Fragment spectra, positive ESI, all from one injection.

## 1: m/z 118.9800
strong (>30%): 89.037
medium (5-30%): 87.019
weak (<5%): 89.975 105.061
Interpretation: Likely inorganic or metal-containing ion. A better scan would help confirm this. tR 649 s.

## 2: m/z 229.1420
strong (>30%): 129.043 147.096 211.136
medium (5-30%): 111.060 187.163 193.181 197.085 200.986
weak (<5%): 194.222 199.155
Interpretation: Tentative composition C12H21O4+. A better scan would help confirm this. Some main peaks are unassigned, so the spectrum may be mixed. tR 650 s.

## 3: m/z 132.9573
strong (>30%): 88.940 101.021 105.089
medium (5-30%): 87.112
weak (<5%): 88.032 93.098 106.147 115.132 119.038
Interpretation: Likely inorganic or metal-containing ion. A better scan would help confirm this. tR 650 s.

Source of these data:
Source: Homo sapiens
Mass spectrometer: LTQ Orbitrap Velos (Thermo Scientific)
Run details: material: maternal plasma
Project: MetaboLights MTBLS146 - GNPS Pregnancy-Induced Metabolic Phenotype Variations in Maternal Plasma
